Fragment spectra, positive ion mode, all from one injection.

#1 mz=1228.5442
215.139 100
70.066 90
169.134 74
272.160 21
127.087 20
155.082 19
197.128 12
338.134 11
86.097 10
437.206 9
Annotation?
By mass alone: 169.134 C9H17N2O+, 155.082 C7H11N2O2+, 127.087 C6H11N2O+, 86.097 C5H12N+, 70.066 C4H8N+. Commonly read as 70.066 (proline immonium), though other structures fit. No confident formula. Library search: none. Elutes at 6.1 min.

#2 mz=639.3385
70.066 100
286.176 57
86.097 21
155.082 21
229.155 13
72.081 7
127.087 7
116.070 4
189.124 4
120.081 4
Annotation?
By mass alone: 155.082 C7H11N2O2+, 127.087 C6H11N2O+, 86.097 C5H12N+, 72.081 C4H10N+, 70.066 C4H8N+. Commonly read as 86.097 (leucine or isoleucine immonium), 70.066 (proline immonium), though other structures fit. No confident formula. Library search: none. Elutes at 6.3 min.

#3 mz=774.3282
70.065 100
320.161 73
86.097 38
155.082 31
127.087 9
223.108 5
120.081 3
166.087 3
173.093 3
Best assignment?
By mass alone: 155.082 C7H11N2O2+, 127.087 C6H11N2O+, 86.097 C5H12N+, 70.065 C4H8N+. Commonly read as 86.097 (leucine or isoleucine immonium), 70.065 (proline immonium), though other structures fit. No confident formula. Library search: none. Elutes at 6.4 min.

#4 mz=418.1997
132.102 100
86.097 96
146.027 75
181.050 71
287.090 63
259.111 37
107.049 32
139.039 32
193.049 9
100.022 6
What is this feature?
By mass alone: 139.039 C7H7O3+, 132.102 C6H14NO2+, 107.049 C7H7O+, 86.097 C5H12N+. Commonly read as 86.097 (leucine or isoleucine immonium), though other structures fit. No confident formula. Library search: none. Elutes at 6.8 min.

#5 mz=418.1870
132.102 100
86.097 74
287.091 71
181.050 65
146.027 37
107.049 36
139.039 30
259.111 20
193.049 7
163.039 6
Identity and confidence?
Ion C22H28NO7+, likely [M+H]+ of C22H27NO7; structure open. Confidence 0.86. Elutes at 6.8 min.
Peaks: 287.091 = C16H15O5+ | 259.111 = C19H15O+ | 193.049 = C10H9O4+ | 181.050 = C9H9O4+ | 163.039 = C9H7O3+ | 139.039 = C7H7O3+ | 132.102 = C6H14NO2+ | 107.049 = C7H7O+ | 86.097 = C5H12N+

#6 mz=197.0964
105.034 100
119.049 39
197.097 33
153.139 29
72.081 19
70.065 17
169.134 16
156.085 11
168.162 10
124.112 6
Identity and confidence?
Neutral losses: C6H6 to 119.049. By mass alone: 124.112 C8H14N+, 72.081 C4H10N+. No confident formula. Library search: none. Elutes at 10.6 min.

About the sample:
Source: Bacteroides thetaiotaomicron
Instrument: Q Exactive
Preparation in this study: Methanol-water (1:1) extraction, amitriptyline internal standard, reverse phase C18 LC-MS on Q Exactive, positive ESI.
Sample metadata: dose: 100 uL; material: culture supernatant; method: C18 reverse phase, positive ESI, Q Exactive; strain: VPI-5482; extract: methanol-water (1:1); treatment: phloretin; medium: diluted BHI; setting: anaerobic; time: 12 h
Study: Bacteroides thetaiotaomicron
